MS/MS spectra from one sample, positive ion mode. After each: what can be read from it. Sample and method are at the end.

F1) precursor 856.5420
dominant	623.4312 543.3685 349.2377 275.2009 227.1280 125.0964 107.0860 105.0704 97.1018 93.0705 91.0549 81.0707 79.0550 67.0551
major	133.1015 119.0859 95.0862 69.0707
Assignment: Fragments with one fitting formula: 133.1015 C10H13+, 125.0964 C8H13O+, 119.0859 C9H11+, 107.0860 C8H11+, 105.0704 C8H9+, 97.1018 C7H13+, 95.0862 C7H11+, 93.0705 C7H9+, 91.0549 C7H7+, 81.0707 C6H9+, 79.0550 C6H7+. Possible markers: 91.0549 (benzyl or tropylium). Formula: undetermined. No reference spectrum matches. Collision energy 27.5.

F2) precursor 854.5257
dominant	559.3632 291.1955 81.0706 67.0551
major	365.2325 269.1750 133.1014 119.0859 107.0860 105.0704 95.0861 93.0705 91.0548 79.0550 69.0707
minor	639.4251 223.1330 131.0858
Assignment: Fragments with one fitting formula: 133.1014 C10H13+, 131.0858 C10H11+, 119.0859 C9H11+, 107.0860 C8H11+, 105.0704 C8H9+, 95.0861 C7H11+, 93.0705 C7H9+, 91.0548 C7H7+, 81.0706 C6H9+, 79.0550 C6H7+. Possible markers: 91.0548 (benzyl or tropylium). Formula: undetermined. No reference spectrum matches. Collision energy 27.5.

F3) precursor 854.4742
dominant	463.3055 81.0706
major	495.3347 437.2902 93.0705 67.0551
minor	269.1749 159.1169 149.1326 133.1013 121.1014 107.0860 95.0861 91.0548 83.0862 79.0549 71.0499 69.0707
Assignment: C40H72NO18+; most likely C40H68O18 as [M+NH4]+. No structure assigned. Confidence 0.77. Collision energy 27.5.
Fragment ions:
- 67.0551 C5H7+
- 69.0707 C5H9+
- 71.0499 C4H7O+
- 79.0549 C6H7+
- 81.0706 C6H9+
- 83.0862 C6H11+
- 91.0548 C7H7+
- 93.0705 C7H9+
- 95.0861 C7H11+
- 107.0860 C8H11+
- 121.1014 C9H13+
- 133.1013 C10H13+
- 149.1326 C11H17+
- 159.1169 C12H15+
- 269.1749 C15H25O4+
- 437.2902 C25H41O6+
- 463.3055 C27H43O6+
- 495.3347 C28H47O7+

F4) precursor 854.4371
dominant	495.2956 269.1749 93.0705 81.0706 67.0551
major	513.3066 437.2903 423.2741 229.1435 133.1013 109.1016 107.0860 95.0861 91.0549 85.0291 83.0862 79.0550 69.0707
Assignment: Fragments with one fitting formula: 133.1013 C10H13+, 109.1016 C8H13+, 107.0860 C8H11+, 95.0861 C7H11+, 93.0705 C7H9+, 91.0549 C7H7+, 85.0291 C4H5O2+, 83.0862 C6H11+, 81.0706 C6H9+, 79.0550 C6H7+. Possible markers: 91.0549 (benzyl or tropylium). Formula: undetermined. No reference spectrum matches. Collision energy 27.5.

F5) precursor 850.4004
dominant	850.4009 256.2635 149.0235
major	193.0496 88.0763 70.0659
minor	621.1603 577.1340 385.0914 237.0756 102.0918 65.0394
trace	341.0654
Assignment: Fragments with one fitting formula: 102.0918 C5H12NO+, 88.0763 C4H10NO+, 70.0659 C4H8N+. Possible markers: 70.0659 (proline immonium). Formula: undetermined. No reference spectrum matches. Collision energy 27.5.

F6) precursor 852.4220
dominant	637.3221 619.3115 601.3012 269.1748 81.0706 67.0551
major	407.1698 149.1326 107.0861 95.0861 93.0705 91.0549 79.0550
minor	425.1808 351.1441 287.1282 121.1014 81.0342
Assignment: Fragments with one fitting formula: 149.1326 C11H17+, 121.1014 C9H13+, 107.0861 C8H11+, 95.0861 C7H11+, 93.0705 C7H9+, 91.0549 C7H7+, 81.0706 C6H9+, 81.0342 C5H5O+, 79.0550 C6H7+. Possible markers: 91.0549 (benzyl or tropylium). Formula: undetermined. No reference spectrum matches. Collision energy 27.5.

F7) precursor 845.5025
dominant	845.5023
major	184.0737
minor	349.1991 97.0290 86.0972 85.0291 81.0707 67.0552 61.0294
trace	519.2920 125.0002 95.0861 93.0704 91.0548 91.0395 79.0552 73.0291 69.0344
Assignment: Fragments with one fitting formula: 97.0290 C5H5O2+, 95.0861 C7H11+, 93.0704 C7H9+, 91.0548 C7H7+, 91.0395 C3H7O3+, 86.0972 C5H12N+, 85.0291 C4H5O2+, 81.0707 C6H9+, 73.0291 C3H5O2+. Formula: undetermined. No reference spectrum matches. Collision energy 27.5.

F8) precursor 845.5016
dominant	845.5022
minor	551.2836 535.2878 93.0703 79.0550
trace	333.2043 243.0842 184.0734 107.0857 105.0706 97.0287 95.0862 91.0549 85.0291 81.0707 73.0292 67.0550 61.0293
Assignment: Fragments with one fitting formula: 107.0857 C8H11+, 105.0706 C8H9+, 97.0287 C5H5O2+, 95.0862 C7H11+, 93.0703 C7H9+, 91.0549 C7H7+, 85.0291 C4H5O2+, 81.0707 C6H9+, 79.0550 C6H7+, 73.0292 C3H5O2+, 67.0550 C5H7+. Possible markers: 91.0549 (benzyl or tropylium). Formula: undetermined. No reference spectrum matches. Collision energy 27.5.

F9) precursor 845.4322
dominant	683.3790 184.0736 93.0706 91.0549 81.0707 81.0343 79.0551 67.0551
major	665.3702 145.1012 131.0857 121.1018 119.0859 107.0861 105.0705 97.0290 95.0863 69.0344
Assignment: Mass differences fit C6H10O5 to 683.3790, C6H12O6 to 665.3702. Fragments with one fitting formula: 145.1012 C11H13+, 131.0857 C10H11+, 121.1018 C9H13+, 119.0859 C9H11+, 107.0861 C8H11+, 105.0705 C8H9+, 97.0290 C5H5O2+, 95.0863 C7H11+, 93.0706 C7H9+, 91.0549 C7H7+, 81.0707 C6H9+, 81.0343 C5H5O+, 79.0551 C6H7+. Possible markers: 91.0549 (benzyl or tropylium). Formula: undetermined. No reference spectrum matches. Collision energy 27.5.

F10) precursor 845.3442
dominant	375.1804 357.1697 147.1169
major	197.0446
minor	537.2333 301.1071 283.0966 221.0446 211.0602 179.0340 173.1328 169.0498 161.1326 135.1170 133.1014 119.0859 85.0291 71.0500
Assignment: Fragments with one fitting formula: 173.1328 C13H17+, 161.1326 C12H17+, 147.1169 C11H15+, 135.1170 C10H15+, 133.1014 C10H13+, 119.0859 C9H11+, 85.0291 C4H5O2+. Formula: undetermined. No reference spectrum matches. Collision energy 27.5.

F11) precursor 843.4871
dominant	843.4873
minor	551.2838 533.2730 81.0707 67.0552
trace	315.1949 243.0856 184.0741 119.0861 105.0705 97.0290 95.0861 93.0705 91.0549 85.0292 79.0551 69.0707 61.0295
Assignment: Fragments with one fitting formula: 119.0861 C9H11+, 105.0705 C8H9+, 97.0290 C5H5O2+, 95.0861 C7H11+, 93.0705 C7H9+, 91.0549 C7H7+, 85.0292 C4H5O2+, 81.0707 C6H9+, 79.0551 C6H7+. Possible markers: 91.0549 (benzyl or tropylium). Formula: undetermined. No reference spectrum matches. Collision energy 27.5.

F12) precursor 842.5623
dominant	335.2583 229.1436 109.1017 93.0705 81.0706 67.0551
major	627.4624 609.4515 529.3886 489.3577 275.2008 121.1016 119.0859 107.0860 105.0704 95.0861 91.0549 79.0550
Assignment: Fragments with one fitting formula: 121.1016 C9H13+, 119.0859 C9H11+, 109.1017 C8H13+, 107.0860 C8H11+, 105.0704 C8H9+, 95.0861 C7H11+, 93.0705 C7H9+, 91.0549 C7H7+, 81.0706 C6H9+, 79.0550 C6H7+. Possible markers: 91.0549 (benzyl or tropylium). Formula: undetermined. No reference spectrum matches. Collision energy 27.5.

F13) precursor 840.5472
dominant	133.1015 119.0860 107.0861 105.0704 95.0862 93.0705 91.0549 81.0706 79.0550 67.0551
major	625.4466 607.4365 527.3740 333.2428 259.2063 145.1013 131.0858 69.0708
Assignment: Fragments with one fitting formula: 145.1013 C11H13+, 133.1015 C10H13+, 131.0858 C10H11+, 119.0860 C9H11+, 107.0861 C8H11+, 105.0704 C8H9+, 95.0862 C7H11+, 93.0705 C7H9+, 91.0549 C7H7+, 81.0706 C6H9+, 79.0550 C6H7+. Possible markers: 91.0549 (benzyl or tropylium). Formula: undetermined. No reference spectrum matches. Collision energy 27.5.

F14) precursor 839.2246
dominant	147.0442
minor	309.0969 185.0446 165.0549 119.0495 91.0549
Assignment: Tentative composition C37H43O22+. Confidence 0.51. Collision energy 27.5.
Fragment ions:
- 91.0549 C7H7+
- 119.0495 C8H7O+
- 147.0442 C9H7O2+
- 165.0549 C9H9O3+
- 185.0446 C8H9O5+
- 309.0969 C15H17O7+

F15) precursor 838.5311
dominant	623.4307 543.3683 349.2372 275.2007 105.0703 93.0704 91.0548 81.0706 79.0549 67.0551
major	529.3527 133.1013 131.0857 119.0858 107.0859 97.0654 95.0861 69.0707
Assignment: Tentative composition C45H76NO13+. Confidence 0.51. Collision energy 27.5.
Fragment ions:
- 67.0551 C5H7+
- 69.0707 C5H9+
- 79.0549 C6H7+
- 81.0706 C6H9+
- 91.0548 C7H7+
- 93.0704 C7H9+
- 95.0861 C7H11+
- 97.0654 C6H9O+
- 105.0703 C8H9+
- 107.0859 C8H11+
- 119.0858 C9H11+
- 131.0857 C10H11+
- 133.1013 C10H13+
- 275.2007 C18H27O2+
- 349.2372 C21H33O4+
- 529.3527 C32H49O6+
- 543.3683 C33H51O6+

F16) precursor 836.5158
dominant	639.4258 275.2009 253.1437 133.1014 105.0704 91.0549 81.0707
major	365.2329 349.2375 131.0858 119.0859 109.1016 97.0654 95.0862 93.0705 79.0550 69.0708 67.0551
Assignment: C45H74NO13+; most likely C45H70O13 as [M+NH4]+. No structure assigned. Confidence 0.87. Collision energy 27.5.
Fragment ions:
- 67.0551 C5H7+
- 69.0708 C5H9+
- 79.0550 C6H7+
- 81.0707 C6H9+
- 91.0549 C7H7+
- 93.0705 C7H9+
- 95.0862 C7H11+
- 97.0654 C6H9O+
- 105.0704 C8H9+
- 109.1016 C8H13+
- 119.0859 C9H11+
- 131.0858 C10H11+
- 133.1014 C10H13+
- 253.1437 C14H21O4+
- 275.2009 C18H27O2+
- 349.2375 C21H33O4+
- 365.2329 C21H33O5+
- 639.4258 C39H59O7+

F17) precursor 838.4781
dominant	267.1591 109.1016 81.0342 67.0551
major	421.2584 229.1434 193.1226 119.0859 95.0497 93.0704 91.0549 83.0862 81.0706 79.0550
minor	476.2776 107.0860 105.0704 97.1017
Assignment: Fragments with one fitting formula: 119.0859 C9H11+, 109.1016 C8H13+, 107.0860 C8H11+, 105.0704 C8H9+, 97.1017 C7H13+, 95.0497 C6H7O+, 93.0704 C7H9+, 91.0549 C7H7+, 83.0862 C6H11+, 81.0706 C6H9+, 81.0342 C5H5O+, 79.0550 C6H7+. Possible markers: 91.0549 (benzyl or tropylium). Formula: undetermined. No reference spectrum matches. Collision energy 27.5.

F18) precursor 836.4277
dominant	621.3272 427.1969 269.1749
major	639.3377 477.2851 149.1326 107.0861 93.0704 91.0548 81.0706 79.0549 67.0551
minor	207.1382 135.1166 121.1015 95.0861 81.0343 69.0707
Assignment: C39H66NO18+; most likely C39H62O18 as [M+NH4]+. No structure assigned. Confidence 0.76. Collision energy 27.5.
Fragment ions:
- 67.0551 C5H7+
- 69.0707 C5H9+
- 79.0549 C6H7+
- 81.0343 C5H5O+
- 81.0706 C6H9+
- 91.0548 C7H7+
- 93.0704 C7H9+
- 95.0861 C7H11+
- 107.0861 C8H11+
- 121.1015 C9H13+
- 135.1166 C10H15+
- 149.1326 C11H17+
- 207.1382 C13H19O2+
- 269.1749 C15H25O4+
- 427.1969 C21H31O9+
- 477.2851 C27H41O7+
- 639.3377 C33H51O12+

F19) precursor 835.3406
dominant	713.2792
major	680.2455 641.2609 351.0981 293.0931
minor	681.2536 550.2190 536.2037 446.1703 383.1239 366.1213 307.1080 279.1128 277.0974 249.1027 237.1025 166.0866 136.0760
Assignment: C42H51N4O14+; most likely C42H50N4O14 as [M+H]+. No structure assigned. Likely class: Tetrapyrroles and derivatives. Confidence 0.81. Collision energy 27.5.
Fragment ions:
- 136.0760 C8H10NO+
- 166.0866 C9H12NO2+
- 237.1025 C15H13N2O+
- 249.1027 C16H13N2O+
- 277.0974 C17H13N2O2+
- 279.1128 C17H15N2O2+
- 293.0931 C17H13N2O3+
- 307.1080 C18H15N2O3+
- 351.0981 C19H15N2O5+
- 366.1213 C20H18N2O5+•
- 383.1239 C20H19N2O6+
- 446.1703 C25H24N3O5+
- 536.2037 C28H30N3O8+
- 550.2190 C29H32N3O8+
- 680.2455 C34H38N3O12+
- 681.2536 C36H41O13+
- 713.2792 C37H45O14+

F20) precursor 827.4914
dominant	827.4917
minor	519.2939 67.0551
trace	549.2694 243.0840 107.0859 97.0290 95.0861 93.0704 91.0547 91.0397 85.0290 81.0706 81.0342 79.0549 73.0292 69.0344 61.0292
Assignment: C45H72NaO12+; most likely C45H72O12 as [M+Na]+. No structure assigned. Confidence 0.78. Collision energy 27.5.
Fragment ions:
- 61.0292 C2H5O2+
- 67.0551 C5H7+
- 69.0344 C4H5O+
- 73.0292 C3H5O2+
- 79.0549 C6H7+
- 81.0342 C5H5O+
- 81.0706 C6H9+
- 85.0290 C4H5O2+
- 91.0397 C3H7O3+
- 91.0547 C7H7+
- 93.0704 C7H9+
- 95.0861 C7H11+
- 97.0290 C5H5O2+
- 107.0859 C8H11+
- 243.0840 C9H16NaO6+
- 519.2939 C27H44NaO8+
- 827.4917 C45H72NaO12+ precursor

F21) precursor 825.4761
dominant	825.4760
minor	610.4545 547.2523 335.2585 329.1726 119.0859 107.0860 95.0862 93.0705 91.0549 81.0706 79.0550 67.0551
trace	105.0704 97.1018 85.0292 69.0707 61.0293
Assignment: Fragments with one fitting formula: 119.0859 C9H11+, 107.0860 C8H11+, 105.0704 C8H9+, 97.1018 C7H13+, 95.0862 C7H11+, 93.0705 C7H9+, 91.0549 C7H7+, 85.0292 C4H5O2+, 81.0706 C6H9+, 79.0550 C6H7+, 69.0707 C5H9+. Possible markers: 91.0549 (benzyl or tropylium). Formula: undetermined. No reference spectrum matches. Collision energy 27.5.

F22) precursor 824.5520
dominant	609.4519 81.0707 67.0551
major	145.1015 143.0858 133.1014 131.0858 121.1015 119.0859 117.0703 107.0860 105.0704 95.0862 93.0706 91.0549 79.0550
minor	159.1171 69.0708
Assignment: Tentative composition C45H78NO12+. Confidence 0.51. Collision energy 27.5.
Fragment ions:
- 67.0551 C5H7+
- 69.0708 C5H9+
- 79.0550 C6H7+
- 81.0707 C6H9+
- 91.0549 C7H7+
- 93.0706 C7H9+
- 95.0862 C7H11+
- 105.0704 C8H9+
- 107.0860 C8H11+
- 117.0703 C9H9+
- 119.0859 C9H11+
- 121.1015 C9H13+
- 131.0858 C10H11+
- 133.1014 C10H13+
- 143.0858 C11H11+
- 145.1015 C11H13+
- 159.1171 C12H15+

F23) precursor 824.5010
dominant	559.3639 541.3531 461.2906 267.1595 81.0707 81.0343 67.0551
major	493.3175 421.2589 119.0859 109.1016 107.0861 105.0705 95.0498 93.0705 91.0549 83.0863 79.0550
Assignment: Fragments with one fitting formula: 119.0859 C9H11+, 109.1016 C8H13+, 107.0861 C8H11+, 105.0705 C8H9+, 95.0498 C6H7O+, 93.0705 C7H9+, 91.0549 C7H7+, 83.0863 C6H11+, 81.0707 C6H9+, 81.0343 C5H5O+, 79.0550 C6H7+. Possible markers: 91.0549 (benzyl or tropylium). Formula: undetermined. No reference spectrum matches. Collision energy 27.5.

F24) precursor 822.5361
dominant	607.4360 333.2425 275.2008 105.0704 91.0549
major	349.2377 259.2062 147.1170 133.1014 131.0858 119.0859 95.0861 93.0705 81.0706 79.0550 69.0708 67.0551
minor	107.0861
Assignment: Fragments with one fitting formula: 147.1170 C11H15+, 133.1014 C10H13+, 131.0858 C10H11+, 119.0859 C9H11+, 107.0861 C8H11+, 105.0704 C8H9+, 95.0861 C7H11+, 93.0705 C7H9+, 91.0549 C7H7+, 81.0706 C6H9+, 79.0550 C6H7+. Possible markers: 91.0549 (benzyl or tropylium). Formula: undetermined. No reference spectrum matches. Collision energy 27.5.

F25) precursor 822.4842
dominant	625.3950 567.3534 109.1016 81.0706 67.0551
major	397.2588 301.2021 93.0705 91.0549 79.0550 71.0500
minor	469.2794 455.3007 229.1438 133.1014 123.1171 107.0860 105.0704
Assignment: C40H72NO16+; most likely C40H68O16 as [M+NH4]+. No structure assigned. Confidence 0.76. Collision energy 27.5.
Fragment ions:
- 67.0551 C5H7+
- 71.0500 C4H7O+
- 79.0550 C6H7+
- 81.0706 C6H9+
- 91.0549 C7H7+
- 93.0705 C7H9+
- 105.0704 C8H9+
- 107.0860 C8H11+
- 109.1016 C8H13+
- 123.1171 C9H15+
- 133.1014 C10H13+
- 229.1438 C12H21O4+
- 301.2021 C16H29O5+
- 397.2588 C22H37O6+
- 455.3007 C25H43O7+
- 469.2794 C25H41O8+
- 567.3534 C31H51O9+
- 625.3950 C34H57O10+

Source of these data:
Organism listed for the study: Pleuropterus multiflorus
Mass spectrometer: Q Exactive
Project: Reference metabolome of Pleuropterus multiflorus, several tissues, redundant spectra removed
